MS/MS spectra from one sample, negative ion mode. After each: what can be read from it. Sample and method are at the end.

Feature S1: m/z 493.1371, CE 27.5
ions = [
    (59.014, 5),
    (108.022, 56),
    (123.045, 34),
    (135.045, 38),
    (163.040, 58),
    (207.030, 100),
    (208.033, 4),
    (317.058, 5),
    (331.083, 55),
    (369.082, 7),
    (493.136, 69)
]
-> Fragments with one fitting formula: 123.045 C7H7O2-, 59.014 C2H3O2-. No confident formula. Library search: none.

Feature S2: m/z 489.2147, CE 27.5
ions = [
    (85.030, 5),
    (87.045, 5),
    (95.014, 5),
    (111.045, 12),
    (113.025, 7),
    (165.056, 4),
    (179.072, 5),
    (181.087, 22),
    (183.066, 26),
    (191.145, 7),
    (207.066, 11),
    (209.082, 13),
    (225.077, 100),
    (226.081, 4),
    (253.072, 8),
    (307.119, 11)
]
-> Best ion formula, uncertain: C27H29N4O5-.
Assigned peaks: 85.030: C4H5O2- | 87.045: C4H7O2- | 95.014: C5H3O2- | 111.045: C6H7O2- | 113.025: C5H5O3- | 165.056: C9H9O3- | 179.072: C10H11O3- | 181.087: C10H13O3- | 183.066: C9H11O4- | 191.145: C13H19O- | 207.066: C11H11O4- | 209.082: C11H13O4- | 225.077: C11H13O5- | 307.119: C17H15N4O2- loss of C10H14O3

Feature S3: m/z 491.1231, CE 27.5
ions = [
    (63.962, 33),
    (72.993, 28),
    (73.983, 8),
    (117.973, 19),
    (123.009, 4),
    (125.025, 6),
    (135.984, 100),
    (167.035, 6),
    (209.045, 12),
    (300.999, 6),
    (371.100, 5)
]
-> Fragments with one fitting formula: 125.025 C6H5O3-, 72.993 C2HO3-. No confident formula. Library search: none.

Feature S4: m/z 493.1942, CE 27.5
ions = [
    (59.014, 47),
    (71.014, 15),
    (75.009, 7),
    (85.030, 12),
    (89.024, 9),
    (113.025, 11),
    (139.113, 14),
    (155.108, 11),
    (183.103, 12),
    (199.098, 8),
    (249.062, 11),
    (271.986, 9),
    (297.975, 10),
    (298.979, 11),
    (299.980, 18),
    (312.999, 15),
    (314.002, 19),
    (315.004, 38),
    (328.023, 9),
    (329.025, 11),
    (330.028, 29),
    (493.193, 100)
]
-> Likely formula C21H34O13 ([M-H]-, ion C21H33O13-).

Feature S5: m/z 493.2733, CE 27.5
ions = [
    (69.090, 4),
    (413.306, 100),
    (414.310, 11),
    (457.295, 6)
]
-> Best ion formula, uncertain: C28H42ClO5-.
Assigned peaks: 413.306: C27H41O3- loss of CHClO2 | 457.295: C28H41O5- loss of HCl

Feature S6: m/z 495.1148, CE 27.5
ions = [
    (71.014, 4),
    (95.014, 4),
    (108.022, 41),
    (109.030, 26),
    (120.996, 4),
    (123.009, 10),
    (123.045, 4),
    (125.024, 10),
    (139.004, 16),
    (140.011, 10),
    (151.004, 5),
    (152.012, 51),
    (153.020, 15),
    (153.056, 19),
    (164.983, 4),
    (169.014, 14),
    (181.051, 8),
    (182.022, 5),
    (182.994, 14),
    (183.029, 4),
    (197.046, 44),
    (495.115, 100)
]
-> Tentatively COc1cc(C(=O)OCC2OC(Oc3ccc(O)c(C(=O)O)c3)C(O)C(O)C2O)cc(OC)c1O or a related isomer (C22H24O13, [M-H]-). Class: Tannins.
Chance of each structure for C22H24O13 [M-H]-: COc1cc(C(=O)OCC2OC(Oc3ccc(O)c(C(=O)O)c3)C(O)C(O)C2O)cc(OC)c1O (0.57) | not listed (0.43)
Assigned peaks: 71.014: C3H3O2- | 95.014: C5H3O2- | 108.022: C6H4O2-• | 109.030: C6H5O2- | 123.045: C7H7O2- | 125.024: C6H5O3- | 140.011: C6H4O4-• | 152.012: C7H4O4-• | 153.020: C7H5O4- | 153.056: C8H9O3- | 169.014: C7H5O5- | 181.051: C9H9O4- | 183.029: C8H7O5- | 197.046: C9H9O5- | 495.115: precursor

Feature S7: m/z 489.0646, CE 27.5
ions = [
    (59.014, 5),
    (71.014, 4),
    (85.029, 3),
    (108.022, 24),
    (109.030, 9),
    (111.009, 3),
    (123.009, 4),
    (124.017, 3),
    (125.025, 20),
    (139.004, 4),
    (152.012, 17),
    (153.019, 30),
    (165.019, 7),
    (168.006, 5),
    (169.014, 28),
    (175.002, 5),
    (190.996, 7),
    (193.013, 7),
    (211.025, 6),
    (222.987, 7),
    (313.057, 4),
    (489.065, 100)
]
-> Fragments with one fitting formula: 125.025 C6H5O3-, 111.009 C5H3O3-, 109.030 C6H5O2-, 85.029 C4H5O2-, 71.014 C3H3O2-, 59.014 C2H3O2-. No confident formula. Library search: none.

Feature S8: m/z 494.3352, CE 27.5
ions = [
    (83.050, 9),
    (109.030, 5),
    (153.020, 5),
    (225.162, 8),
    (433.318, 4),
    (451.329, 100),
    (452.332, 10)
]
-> Mass differences fit HNCO to 451.329. Fragments with one fitting formula: 83.050 C5H7O-. No confident formula. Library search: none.

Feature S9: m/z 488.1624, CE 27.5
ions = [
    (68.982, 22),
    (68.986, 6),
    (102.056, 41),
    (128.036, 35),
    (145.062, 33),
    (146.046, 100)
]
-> Fragments with one fitting formula: 146.046 C5H8NO4-, 145.062 C5H9N2O3-, 128.036 C5H6NO3-, 102.056 C4H8NO2-. No confident formula. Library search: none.

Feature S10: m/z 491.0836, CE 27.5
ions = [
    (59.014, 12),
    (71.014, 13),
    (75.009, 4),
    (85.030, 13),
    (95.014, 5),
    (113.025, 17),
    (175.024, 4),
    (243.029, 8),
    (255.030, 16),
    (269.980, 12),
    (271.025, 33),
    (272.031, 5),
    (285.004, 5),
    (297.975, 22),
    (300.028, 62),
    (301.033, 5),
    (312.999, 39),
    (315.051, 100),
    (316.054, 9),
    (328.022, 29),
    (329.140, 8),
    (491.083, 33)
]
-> [M-H]- of C22H20O13; probably COc1cc(-c2oc3cc(O)cc(O)c3c(=O)c2OC2OC(C(=O)O)C(O)C(O)C2O)ccc1O or a near isomer. Class: Flavonoids.
Chance of each structure for C22H20O13 [M-H]-: COc1cc(-c2oc3cc(O)cc(O)c3c(=O)c2OC2OC(C(=O)O)C(O)C(O)C2O)ccc1O (0.36) | not listed (0.64)
Assigned peaks: 59.014: C2H3O2- | 71.014: C3H3O2- | 75.009: C2H3O3- | 85.030: C4H5O2- | 95.014: C5H3O2- | 113.025: C5H5O3- | 175.024: C6H7O6- | 243.029: C13H7O5- | 300.028: C15H8O7-• | 315.051: C16H11O7- loss of C6H8O6 | 491.083: precursor

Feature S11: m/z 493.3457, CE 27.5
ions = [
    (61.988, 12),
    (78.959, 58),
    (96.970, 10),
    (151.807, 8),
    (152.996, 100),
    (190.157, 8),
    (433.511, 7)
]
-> Best ion formula, uncertain: C29H50O4P-. Much of the strong signal is not assigned to this ion.

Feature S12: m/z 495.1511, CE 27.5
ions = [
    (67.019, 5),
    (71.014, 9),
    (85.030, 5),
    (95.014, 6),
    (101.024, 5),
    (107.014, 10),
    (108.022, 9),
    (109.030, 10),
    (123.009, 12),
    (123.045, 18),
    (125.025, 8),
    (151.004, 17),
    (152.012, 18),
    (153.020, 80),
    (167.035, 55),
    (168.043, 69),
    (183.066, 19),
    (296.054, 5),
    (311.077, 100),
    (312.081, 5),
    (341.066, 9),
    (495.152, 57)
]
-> Tentatively COc1cc(C(=O)OCC2OC(Oc3cc(OC)c(OC)c(OC)c3)C(O)C(O)C2O)ccc1O or a related isomer (C23H28O12, [M-H]-). Class: Tannins.
Chance of each structure for C23H28O12 [M-H]-: COc1cc(C(=O)OCC2OC(Oc3cc(OC)c(OC)c(OC)c3)C(O)C(O)C2O)ccc1O (0.19) | not listed (0.81)
Assigned peaks: 67.019: C4H3O- | 71.014: C3H3O2- | 85.030: C4H5O2- | 95.014: C5H3O2- | 101.024: C4H5O3- | 109.030: C6H5O2- | 123.045: C7H7O2- | 125.025: C6H5O3- | 152.012: C7H4O4-• | 153.020: C7H5O4- | 167.035: C8H7O4- | 168.043: C8H8O4-• | 183.066: C9H11O4- | 311.077: C14H15O8- loss of C9H12O4 | 495.152: precursor

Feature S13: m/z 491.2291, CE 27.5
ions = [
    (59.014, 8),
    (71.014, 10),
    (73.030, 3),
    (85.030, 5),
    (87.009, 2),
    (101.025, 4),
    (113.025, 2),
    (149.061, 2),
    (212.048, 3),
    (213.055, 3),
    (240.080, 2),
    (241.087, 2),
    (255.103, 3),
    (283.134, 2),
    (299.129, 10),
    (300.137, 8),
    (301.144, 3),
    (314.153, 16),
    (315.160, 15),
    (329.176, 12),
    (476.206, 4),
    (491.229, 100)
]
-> Likely formula C26H36O9 ([M-H]-, ion C26H35O9-).
Assigned peaks: 59.014: C2H3O2- | 71.014: C3H3O2- | 73.030: C3H5O2- | 85.030: C4H5O2- | 87.009: C3H3O3- | 101.025: C4H5O3- | 113.025: C5H5O3- | 149.061: C9H9O2- | 212.048: C13H8O3-• | 213.055: C13H9O3- | 240.080: C15H12O3-• | 241.087: C15H13O3- | 255.103: C16H15O3- | 283.134: C18H19O3- | 299.129: C18H19O4- loss of C8H16O5 | 300.137: C18H20O4-• | 301.144: C18H21O4- loss of C8H14O5 | 314.153: C19H22O4-• | 315.160: C19H23O4- loss of C7H12O5 | 329.176: C20H25O4- loss of C6H10O5 | 476.206: C25H32O9-• | 491.229: precursor

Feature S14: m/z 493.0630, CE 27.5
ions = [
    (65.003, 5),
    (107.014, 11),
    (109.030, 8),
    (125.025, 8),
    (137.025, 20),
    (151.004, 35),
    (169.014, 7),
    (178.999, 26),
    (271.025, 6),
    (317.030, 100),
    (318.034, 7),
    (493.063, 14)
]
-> Tentatively Myricetin 3-glucuronide, O=C(O)C1OC(Oc2c(-c3cc(O)c(O)c(O)c3)oc3cc(O)cc(O)c3c2=O)C(O)C(O)C1O or a related isomer (C21H18O14, [M-H]-). Class: Flavonoids.
Chance of each structure for C21H18O14 [M-H]-: Myricetin 3-glucuronide, O=C(O)C1OC(Oc2c(-c3cc(O)c(O)c(O)c3)oc3cc(O)cc(O)c3c2=O)C(O)C(O)C1O (0.11) | not listed (0.89)
Assigned peaks: 65.003: C4HO- | 109.030: C6H5O2- | 125.025: C6H5O3- | 137.025: C7H5O3- | 169.014: C7H5O5- | 317.030: C15H9O8- loss of C6H8O6 | 493.063: precursor

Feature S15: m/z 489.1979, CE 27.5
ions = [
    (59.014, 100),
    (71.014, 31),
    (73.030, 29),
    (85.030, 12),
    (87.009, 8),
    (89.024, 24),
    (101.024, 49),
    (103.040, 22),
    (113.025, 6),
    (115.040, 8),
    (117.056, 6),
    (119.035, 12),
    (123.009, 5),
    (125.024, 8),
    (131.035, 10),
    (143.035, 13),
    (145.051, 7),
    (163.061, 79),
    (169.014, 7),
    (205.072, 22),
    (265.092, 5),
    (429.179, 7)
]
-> Tentatively 2-Phenylethyl D-rutinoside, CC1OC(OCC2OC(OCCc3ccccc3)C(O)C(O)C2O)C(O)C(O)C1O or a related isomer (C20H30O10, [M+CH3COO]-). Class: Organooxygen compounds.
Chance of each structure for C20H30O10 [M+CH3COO]-: 2-Phenylethyl D-rutinoside, CC1OC(OCC2OC(OCCc3ccccc3)C(O)C(O)C2O)C(O)C(O)C1O (0.66) | not listed (0.34)
Assigned peaks: 59.014: C2H3O2- | 71.014: C3H3O2- | 73.030: C3H5O2- | 85.030: C4H5O2- | 87.009: C3H3O3- | 89.024: C3H5O3- | 101.024: C4H5O3- | 103.040: C4H7O3- | 113.025: C5H5O3- | 115.040: C5H7O3- | 117.056: C5H9O3- | 119.035: C4H7O4- | 125.024: C6H5O3- | 131.035: C5H7O4- | 143.035: C6H7O4- | 145.051: C6H9O4- | 163.061: C6H11O5- | 169.014: C7H5O5- | 205.072: C8H13O6- | 265.092: C10H17O8-

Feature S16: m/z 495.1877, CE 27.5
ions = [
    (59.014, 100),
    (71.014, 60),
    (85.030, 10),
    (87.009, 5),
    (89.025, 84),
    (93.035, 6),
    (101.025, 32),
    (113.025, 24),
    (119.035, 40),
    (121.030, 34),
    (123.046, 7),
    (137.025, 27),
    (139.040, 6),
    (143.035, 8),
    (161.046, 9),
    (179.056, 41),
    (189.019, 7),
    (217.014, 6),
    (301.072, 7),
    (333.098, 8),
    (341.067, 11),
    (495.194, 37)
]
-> Likely formula C24H32O11 ([M-H]-, ion C24H31O11-).
Assigned peaks: 59.014: C2H3O2- | 71.014: C3H3O2- | 85.030: C4H5O2- | 87.009: C3H3O3- | 89.025: C3H5O3- | 93.035: C6H5O- | 101.025: C4H5O3- | 113.025: C5H5O3- | 119.035: C4H7O4- | 121.030: C7H5O2- | 123.046: C7H7O2- | 137.025: C7H5O3- | 139.040: C7H7O3- | 143.035: C6H7O4- | 161.046: C6H9O5- | 179.056: C6H11O6- | 301.072: C16H13O6- loss of C8H18O5 | 333.098: C17H17O7- loss of C7H14O4

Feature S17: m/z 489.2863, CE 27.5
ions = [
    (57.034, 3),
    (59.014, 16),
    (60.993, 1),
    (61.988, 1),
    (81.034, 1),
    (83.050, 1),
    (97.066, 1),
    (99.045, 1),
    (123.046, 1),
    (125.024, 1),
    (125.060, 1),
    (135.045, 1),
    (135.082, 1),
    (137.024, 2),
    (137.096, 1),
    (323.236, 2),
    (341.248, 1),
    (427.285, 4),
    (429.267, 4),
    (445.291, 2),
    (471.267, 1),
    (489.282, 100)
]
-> Fragments with one fitting formula: 135.082 C9H11O-, 123.046 C7H7O2-, 99.045 C5H7O2-, 97.066 C6H9O-, 83.050 C5H7O-, 81.034 C5H5O-, 59.014 C2H3O2-, 57.034 C3H5O-. No confident formula. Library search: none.

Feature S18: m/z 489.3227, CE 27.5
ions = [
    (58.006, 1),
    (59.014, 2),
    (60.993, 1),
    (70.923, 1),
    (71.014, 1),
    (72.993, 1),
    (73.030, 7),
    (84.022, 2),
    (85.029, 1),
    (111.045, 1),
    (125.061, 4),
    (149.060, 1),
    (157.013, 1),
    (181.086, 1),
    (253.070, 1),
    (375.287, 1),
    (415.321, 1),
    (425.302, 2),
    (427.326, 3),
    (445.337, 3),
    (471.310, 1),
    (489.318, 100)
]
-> Fragments with one fitting formula: 125.061 C7H9O2-, 111.045 C6H7O2-, 85.029 C4H5O2-, 73.030 C3H5O2-, 72.993 C2HO3-, 71.014 C3H3O2-, 59.014 C2H3O2-. No confident formula. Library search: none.

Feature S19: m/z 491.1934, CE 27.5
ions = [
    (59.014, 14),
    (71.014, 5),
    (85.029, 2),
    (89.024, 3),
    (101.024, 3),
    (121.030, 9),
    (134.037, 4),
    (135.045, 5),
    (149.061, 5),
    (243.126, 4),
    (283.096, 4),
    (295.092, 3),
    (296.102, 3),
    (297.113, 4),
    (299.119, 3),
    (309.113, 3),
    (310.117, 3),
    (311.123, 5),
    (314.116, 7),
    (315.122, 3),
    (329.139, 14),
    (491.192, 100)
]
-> Fragments with one fitting formula: 101.024 C4H5O3-, 89.024 C3H5O3-, 85.029 C4H5O2-, 71.014 C3H3O2-, 59.014 C2H3O2-. No confident formula. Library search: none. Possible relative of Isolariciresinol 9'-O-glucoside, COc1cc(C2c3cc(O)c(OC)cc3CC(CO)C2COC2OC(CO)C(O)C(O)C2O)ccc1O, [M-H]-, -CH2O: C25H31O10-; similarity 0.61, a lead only.

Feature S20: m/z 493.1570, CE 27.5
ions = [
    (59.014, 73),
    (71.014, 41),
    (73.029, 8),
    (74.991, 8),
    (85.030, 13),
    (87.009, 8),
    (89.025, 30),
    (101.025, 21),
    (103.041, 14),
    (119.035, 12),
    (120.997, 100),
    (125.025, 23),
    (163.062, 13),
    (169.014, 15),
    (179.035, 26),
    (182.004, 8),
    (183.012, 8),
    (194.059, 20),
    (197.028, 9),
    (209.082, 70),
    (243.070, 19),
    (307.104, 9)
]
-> Ion formula C20H29O14-; adduct and structure open.
Assigned peaks: 59.014: C2H3O2- | 71.014: C3H3O2- | 73.029: C3H5O2- | 85.030: C4H5O2- | 87.009: C3H3O3- | 89.025: C3H5O3- | 101.025: C4H5O3- | 103.041: C4H7O3- | 119.035: C4H7O4- | 125.025: C6H5O3- | 163.062: C6H11O5- | 169.014: C7H5O5- | 179.035: C9H7O4- | 194.059: C10H10O4-• | 209.082: C11H13O4- | 307.104: C12H19O9- loss of C8H10O5

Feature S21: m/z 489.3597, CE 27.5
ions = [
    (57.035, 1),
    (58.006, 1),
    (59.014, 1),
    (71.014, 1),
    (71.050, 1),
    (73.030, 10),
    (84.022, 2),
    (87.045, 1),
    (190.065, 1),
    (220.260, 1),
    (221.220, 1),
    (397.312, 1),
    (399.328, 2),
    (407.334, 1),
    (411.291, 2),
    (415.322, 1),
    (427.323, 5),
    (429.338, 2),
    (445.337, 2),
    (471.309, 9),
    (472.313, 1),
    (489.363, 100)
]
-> Mass differences fit C2H4O2 to 429.338. Fragments with one fitting formula: 87.045 C4H7O2-, 73.030 C3H5O2-, 71.050 C4H7O-, 71.014 C3H3O2-, 59.014 C2H3O2-, 57.035 C3H5O-. No confident formula. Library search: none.

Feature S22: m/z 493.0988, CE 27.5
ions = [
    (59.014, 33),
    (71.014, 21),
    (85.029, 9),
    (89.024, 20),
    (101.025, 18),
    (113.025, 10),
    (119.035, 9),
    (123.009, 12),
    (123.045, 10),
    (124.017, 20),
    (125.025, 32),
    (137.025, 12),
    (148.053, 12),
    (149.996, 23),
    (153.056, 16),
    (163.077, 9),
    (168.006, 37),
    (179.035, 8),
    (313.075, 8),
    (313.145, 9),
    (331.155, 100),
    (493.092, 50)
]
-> Fragments with one fitting formula: 153.056 C8H9O3-, 125.025 C6H5O3-, 123.045 C7H7O2-, 119.035 C4H7O4-, 113.025 C5H5O3-, 101.025 C4H5O3-, 89.024 C3H5O3-, 85.029 C4H5O2-, 71.014 C3H3O2-, 59.014 C2H3O2-. Candidate ion formulas, none certain: C23H25O8S2- (score 0.09, explains 100%). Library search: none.

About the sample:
Species named by the depositors: Callistemon rigidus
Mass spectrometer: Q Exactive
Study: Reference metabolome of Callistemon rigidus, several tissues, redundant spectra removed
